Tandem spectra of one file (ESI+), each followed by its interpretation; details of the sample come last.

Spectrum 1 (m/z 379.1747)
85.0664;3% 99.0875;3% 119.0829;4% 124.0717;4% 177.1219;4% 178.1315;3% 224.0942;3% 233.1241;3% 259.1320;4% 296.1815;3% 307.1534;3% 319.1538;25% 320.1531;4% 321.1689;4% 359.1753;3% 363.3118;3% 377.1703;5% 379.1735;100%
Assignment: Best ion formula, uncertain: C20H27O7+. It comes off at 3.0 min.

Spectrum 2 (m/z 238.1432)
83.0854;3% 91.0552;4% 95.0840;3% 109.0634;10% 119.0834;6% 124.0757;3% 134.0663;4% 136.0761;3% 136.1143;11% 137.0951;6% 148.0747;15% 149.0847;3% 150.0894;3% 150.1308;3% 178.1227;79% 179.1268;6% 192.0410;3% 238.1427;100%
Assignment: Likely formula C13H19NO3 ([M+H]+, ion C13H20NO3+). A better scan would help confirm this. It comes off at 3.1 min.
Assigned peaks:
- 109.0634 = C7H9O+ loss of C6H11NO2
- 137.0951 = C9H13O+ loss of C4H7NO2
- 148.0747 = C9H10NO+ loss of C4H10O2
- 178.1227 = C11H16NO+ loss of C2H4O2
- 238.1427 = C13H20NO3+ precursor

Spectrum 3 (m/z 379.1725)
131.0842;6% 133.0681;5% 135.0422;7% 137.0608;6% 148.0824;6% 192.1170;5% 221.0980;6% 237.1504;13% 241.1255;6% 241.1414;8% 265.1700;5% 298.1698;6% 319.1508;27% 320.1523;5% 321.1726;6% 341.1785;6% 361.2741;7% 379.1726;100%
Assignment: The ion is C18H28NaO7+. A better scan would help confirm this. It comes off at 3.0 min.

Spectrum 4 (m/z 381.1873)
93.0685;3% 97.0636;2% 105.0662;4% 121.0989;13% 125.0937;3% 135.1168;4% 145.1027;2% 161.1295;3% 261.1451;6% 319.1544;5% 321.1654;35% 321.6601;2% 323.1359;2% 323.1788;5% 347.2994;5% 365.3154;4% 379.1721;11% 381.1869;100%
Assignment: Best ion formula, uncertain: C18H30NaO7+. It comes off at 3.1 min.
Assigned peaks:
- 97.0636 = C6H9O+
- 125.0937 = C6H14NaO+
- 135.1168 = C10H15+
- 261.1451 = C14H22NaO3+ loss of C4H8O4
- 321.1654 = C16H26NaO5+ loss of C2H4O2
- 381.1869 = C18H30NaO7+ precursor

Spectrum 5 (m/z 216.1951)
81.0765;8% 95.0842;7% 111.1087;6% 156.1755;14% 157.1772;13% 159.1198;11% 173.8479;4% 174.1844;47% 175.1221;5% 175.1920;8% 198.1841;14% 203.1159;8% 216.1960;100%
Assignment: The ion is C12H26NO2+. A better scan would help confirm this. It comes off at 3.1 min.

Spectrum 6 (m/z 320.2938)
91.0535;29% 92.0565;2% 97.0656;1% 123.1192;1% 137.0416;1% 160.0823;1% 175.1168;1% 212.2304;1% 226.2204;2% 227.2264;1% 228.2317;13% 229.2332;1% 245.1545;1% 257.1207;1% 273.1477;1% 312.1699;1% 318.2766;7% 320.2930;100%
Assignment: The ion is C21H38NO+. It comes off at 3.0 min.
Assigned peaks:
- 91.0535 = C7H7+
- 228.2317 = C14H30NO+ loss of C7H8
- 320.2930 = C21H38NO+ precursor
Structure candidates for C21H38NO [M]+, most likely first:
- 0.22 benzyl-(2-hydroxydodecyl)-dimethylazanium, CCCCCCCCCCC(O)C[N+](C)(C)Cc1ccccc1
- 0.78 not listed

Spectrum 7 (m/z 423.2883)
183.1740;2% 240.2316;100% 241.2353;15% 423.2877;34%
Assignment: [M+H]+ of C20H42N2O5S; probably CCCCCCCCCCCC(=O)NCCC[N+](C)(C)CC(O)CS(=O)(=O)[O-] or a near isomer. It comes off at 3.1 min.
Assigned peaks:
- 240.2316 = C15H30NO+ loss of C5H13NO4S
- 423.2877 = C20H43N2O5S+ precursor
Structure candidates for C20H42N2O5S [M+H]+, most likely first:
- 0.77 CCCCCCCCCCCC(=O)NCCC[N+](C)(C)CC(O)CS(=O)(=O)[O-]
- 0.23 not listed

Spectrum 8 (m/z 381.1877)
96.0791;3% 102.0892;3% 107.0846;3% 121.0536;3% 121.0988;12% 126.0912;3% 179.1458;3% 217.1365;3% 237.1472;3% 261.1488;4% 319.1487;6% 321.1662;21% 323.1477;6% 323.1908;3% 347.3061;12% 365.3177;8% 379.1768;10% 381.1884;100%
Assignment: Best ion formula, uncertain: C18H30NaO7+. It comes off at 3.1 min.

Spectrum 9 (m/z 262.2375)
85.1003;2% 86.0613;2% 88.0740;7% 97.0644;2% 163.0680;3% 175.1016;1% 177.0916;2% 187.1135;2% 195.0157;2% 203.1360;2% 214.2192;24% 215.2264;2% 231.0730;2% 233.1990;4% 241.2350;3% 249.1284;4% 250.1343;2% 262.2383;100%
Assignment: Best ion formula, uncertain: C14H32NO3+. A better scan would help confirm this. It comes off at 3.1 min.

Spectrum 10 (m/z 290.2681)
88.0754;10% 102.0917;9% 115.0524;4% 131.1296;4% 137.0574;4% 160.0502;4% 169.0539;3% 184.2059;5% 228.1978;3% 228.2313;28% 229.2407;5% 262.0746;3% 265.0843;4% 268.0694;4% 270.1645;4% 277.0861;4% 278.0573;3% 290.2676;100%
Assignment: Best ion formula, uncertain: C16H36NO3+. It comes off at 3.1 min.
Assigned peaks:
- 88.0754 = C4H10NO+
- 102.0917 = C5H12NO+ loss of C11H24O2
- 184.2059 = C12H26N+ loss of C4H10O3
- 228.2313 = C14H30NO+ loss of C2H6O2
- 290.2676 = C16H36NO3+ precursor

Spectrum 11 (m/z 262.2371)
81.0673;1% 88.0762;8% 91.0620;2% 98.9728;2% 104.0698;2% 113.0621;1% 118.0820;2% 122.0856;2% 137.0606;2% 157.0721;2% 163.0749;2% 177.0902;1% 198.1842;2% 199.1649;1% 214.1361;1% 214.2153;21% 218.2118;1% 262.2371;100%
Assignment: Best ion formula, uncertain: C14H32NO3+. It comes off at 3.1 min.
Assigned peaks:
- 88.0762 = C4H10NO+ loss of C10H22O2
- 104.0698 = C4H10NO2+ loss of C10H22O
- 198.1842 = C12H24NO+ loss of C2H8O2
- 214.2153 = C13H28NO+ loss of CH4O2
- 218.2118 = C12H28NO2+ loss of C2H4O
- 262.2371 = C14H32NO3+ precursor

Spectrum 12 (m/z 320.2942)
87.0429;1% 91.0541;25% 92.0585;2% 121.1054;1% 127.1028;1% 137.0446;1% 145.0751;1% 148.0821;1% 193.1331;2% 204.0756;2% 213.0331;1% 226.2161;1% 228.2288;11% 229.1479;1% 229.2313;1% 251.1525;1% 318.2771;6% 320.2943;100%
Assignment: Best ion formula, uncertain: C21H38NO+. Class: Benzene and substituted derivatives. It comes off at 3.0 min.
Assigned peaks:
- 91.0541 = C7H7+
- 226.2161 = C14H28NO+ loss of C7H10
- 320.2943 = C21H38NO+ precursor

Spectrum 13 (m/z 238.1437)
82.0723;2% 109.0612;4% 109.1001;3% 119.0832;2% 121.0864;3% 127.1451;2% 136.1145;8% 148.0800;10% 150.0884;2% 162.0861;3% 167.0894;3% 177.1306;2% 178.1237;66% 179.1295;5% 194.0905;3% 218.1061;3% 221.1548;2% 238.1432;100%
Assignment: The ion is C13H20NO3+. A better scan would help confirm this. It comes off at 3.1 min.

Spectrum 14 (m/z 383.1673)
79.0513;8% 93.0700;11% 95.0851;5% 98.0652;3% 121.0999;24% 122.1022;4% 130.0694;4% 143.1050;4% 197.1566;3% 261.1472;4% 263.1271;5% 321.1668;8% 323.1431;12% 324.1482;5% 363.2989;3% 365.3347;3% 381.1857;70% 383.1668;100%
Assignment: The ion is C17H28NaO8+. A better scan would help confirm this. It comes off at 3.0 min.

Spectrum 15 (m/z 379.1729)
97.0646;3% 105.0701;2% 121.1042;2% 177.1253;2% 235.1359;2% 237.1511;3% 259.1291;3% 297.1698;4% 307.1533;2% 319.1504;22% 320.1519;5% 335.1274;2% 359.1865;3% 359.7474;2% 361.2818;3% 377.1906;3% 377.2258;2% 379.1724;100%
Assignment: Best ion formula, uncertain: C18H28NaO7+. It comes off at 3.0 min.
Assigned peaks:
- 97.0646 = C6H9O+
- 105.0701 = C8H9+
- 177.1253 = C10H18NaO+
- 259.1291 = C14H20NaO3+ loss of C4H8O4
- 297.1698 = C16H25O5+ loss of C2H3NaO2
- 307.1533 = C17H23O5+ loss of CH5NaO2
- 319.1504 = C16H24NaO5+ loss of C2H4O2
- 379.1724 = C18H28NaO7+ precursor

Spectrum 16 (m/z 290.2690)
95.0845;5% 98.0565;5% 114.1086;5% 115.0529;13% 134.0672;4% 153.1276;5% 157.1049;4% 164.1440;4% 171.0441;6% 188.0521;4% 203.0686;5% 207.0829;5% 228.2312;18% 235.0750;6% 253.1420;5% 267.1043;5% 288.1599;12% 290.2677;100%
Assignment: Best ion formula, uncertain: C16H36NO3+. It comes off at 3.1 min.

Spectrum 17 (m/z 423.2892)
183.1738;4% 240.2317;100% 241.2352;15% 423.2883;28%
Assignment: [M+H]+ of C20H42N2O5S; probably CCCCCCCCCCCC(=O)NCCC[N+](C)(C)CC(O)CS(=O)(=O)[O-] or a near isomer. Class: Fatty Acyls. It comes off at 3.1 min.
Assigned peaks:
- 240.2317 = C15H30NO+ loss of C5H13NO4S
- 423.2883 = C20H43N2O5S+ precursor
Structure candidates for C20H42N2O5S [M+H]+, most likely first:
- 0.77 CCCCCCCCCCCC(=O)NCCC[N+](C)(C)CC(O)CS(=O)(=O)[O-]
- 0.23 not listed

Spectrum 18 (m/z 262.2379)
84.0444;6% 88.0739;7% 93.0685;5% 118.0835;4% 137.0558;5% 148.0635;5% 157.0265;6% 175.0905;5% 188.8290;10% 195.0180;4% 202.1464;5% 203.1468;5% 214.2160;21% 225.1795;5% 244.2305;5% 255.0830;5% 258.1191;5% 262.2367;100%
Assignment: Best ion formula, uncertain: C14H32NO3+. It comes off at 3.2 min.

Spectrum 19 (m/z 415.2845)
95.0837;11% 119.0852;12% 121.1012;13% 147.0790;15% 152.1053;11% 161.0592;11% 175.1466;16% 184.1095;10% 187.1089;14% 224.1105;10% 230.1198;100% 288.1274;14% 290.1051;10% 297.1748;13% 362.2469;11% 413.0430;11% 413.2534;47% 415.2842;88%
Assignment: Best ion formula, uncertain: C26H39O4+. Much of the strong signal is not assigned to this ion. It comes off at 3.1 min.

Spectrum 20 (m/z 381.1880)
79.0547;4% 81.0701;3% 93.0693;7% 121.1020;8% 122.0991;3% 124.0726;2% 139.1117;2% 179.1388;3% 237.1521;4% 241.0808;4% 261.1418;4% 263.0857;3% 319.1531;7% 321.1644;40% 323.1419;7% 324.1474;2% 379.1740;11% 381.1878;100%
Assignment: Best ion formula, uncertain: C18H30NaO7+. A better scan would help confirm this. It comes off at 3.0 min.
Assigned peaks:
- 79.0547 = C6H7+
- 81.0701 = C6H9+
- 93.0693 = C7H9+
- 139.1117 = C9H15O+
- 321.1644 = C16H26NaO5+ loss of C2H4O2
- 381.1878 = C18H30NaO7+ precursor

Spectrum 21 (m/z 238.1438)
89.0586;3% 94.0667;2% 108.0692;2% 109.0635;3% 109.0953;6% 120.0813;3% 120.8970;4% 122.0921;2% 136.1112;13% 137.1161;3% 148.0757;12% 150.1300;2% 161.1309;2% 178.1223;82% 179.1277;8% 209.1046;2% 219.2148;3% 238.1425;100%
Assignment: Likely formula C13H19NO3 ([M+H]+, ion C13H20NO3+). A better scan would help confirm this. It comes off at 3.1 min.
Assigned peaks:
- 136.1112 = C9H14N+ loss of C4H6O3
- 148.0757 = C9H10NO+ loss of C4H10O2
- 178.1223 = C11H16NO+ loss of C2H4O2
- 238.1425 = C13H20NO3+ precursor

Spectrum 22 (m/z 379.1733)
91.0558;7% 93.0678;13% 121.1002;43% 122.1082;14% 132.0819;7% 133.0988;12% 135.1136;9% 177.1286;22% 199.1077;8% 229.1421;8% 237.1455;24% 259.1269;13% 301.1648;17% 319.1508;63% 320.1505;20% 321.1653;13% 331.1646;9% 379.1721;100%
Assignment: Likely formula C18H28O7 ([M+Na]+, ion C18H28NaO7+). Class: Carboxylic acids and derivatives. A better scan would help confirm this. It comes off at 3.0 min.
Assigned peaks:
- 121.1002 = C9H13+
- 199.1077 = C12H16NaO+ loss of C6H12O6
- 229.1421 = C12H21O4+ loss of C6H7NaO3
- 237.1455 = C12H22NaO3+ loss of C6H6O4
- 301.1648 = C15H25O6+ loss of C3H3NaO
- 319.1508 = C16H24NaO5+ loss of C2H4O2
- 321.1653 = C16H26NaO5+ loss of C2H2O2
- 379.1721 = C18H28NaO7+ precursor

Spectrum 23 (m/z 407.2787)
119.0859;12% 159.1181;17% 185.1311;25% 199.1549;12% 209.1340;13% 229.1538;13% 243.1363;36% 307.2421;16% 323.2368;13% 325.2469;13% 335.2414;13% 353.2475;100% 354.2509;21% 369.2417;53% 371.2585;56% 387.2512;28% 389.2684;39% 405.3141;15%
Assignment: Tentatively 3-alpha-7-beta-12-keto, CC(CCC(=O)O)C1CCC2C3C(O)CC4CC(O)CCC4(C)C3CC(=O)C12C (C24H38O5, [M+H]+). It comes off at 3.0 min.

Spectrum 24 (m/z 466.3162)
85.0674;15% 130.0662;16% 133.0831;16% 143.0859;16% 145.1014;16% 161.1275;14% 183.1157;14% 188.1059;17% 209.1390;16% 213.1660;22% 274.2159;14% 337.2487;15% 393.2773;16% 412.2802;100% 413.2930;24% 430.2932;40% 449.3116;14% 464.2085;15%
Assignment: [M+H]+ of C26H43NO6; a weak lead is glycocholic acid, CC(CCC(=O)NCC(=O)O)C1CCC2C3C(O)CC4CC(O)CCC4(C)C3CC(O)C12C or something close to it. It comes off at 3.0 min.

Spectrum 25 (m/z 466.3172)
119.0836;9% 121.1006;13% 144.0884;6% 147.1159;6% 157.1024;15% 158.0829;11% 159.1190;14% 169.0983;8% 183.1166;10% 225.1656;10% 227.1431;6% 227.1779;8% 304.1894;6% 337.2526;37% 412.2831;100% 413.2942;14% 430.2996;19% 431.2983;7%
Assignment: [M+H]+ of C26H43NO6; a weak lead is glycocholic acid, CC(CCC(=O)NCC(=O)O)C1CCC2C3C(O)CC4CC(O)CCC4(C)C3CC(O)C12C or something close to it. A better scan would help confirm this. It comes off at 2.9 min.
Assigned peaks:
- 121.1006 = C9H13+
- 147.1159 = C11H15+
- 183.1166 = C14H15+
- 227.1431 = C16H19O+
- 227.1779 = C17H23+
- 304.1894 = C18H26NO3+ loss of C8H18O3
- 337.2526 = C24H33O+ loss of C2H11NO5
- 412.2831 = C26H38NO3+ loss of 3 H2O
Structure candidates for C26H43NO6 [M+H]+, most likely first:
- 0.08 glycocholic acid, CC(CCC(=O)NCC(=O)O)C1CCC2C3C(O)CC4CC(O)CCC4(C)C3CC(O)C12C
- 0.06 CC(CCC(=O)NCC(=O)O)C1CCC2C3CC(O)C4CC(O)CCC4(C)C3CC(O)C12C
- 0.05 CC(CCC(=O)NCC(=O)O)C1CCC2C3(O)CCC4CC(O)CCC4(C)C3CC(O)C12C
- 0.05 glycohyocholic acid, CC(CCC(=O)NCC(=O)O)C1CCC2C3C(O)C(O)C4CC(O)CCC4(C)C3CCC12C
- 0.05 CC(CCC(=O)NCC(=O)O)C1CCC2C3CC(O)C4C(O)CCCC4(C)C3CC(O)C12C
- 0.71 not listed

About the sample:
Organism: Homo sapiens
Mass spectrometer: maXis
Extract: 90% ethanol
Material: feces (swab extract)
Title: AMG 500 09202016
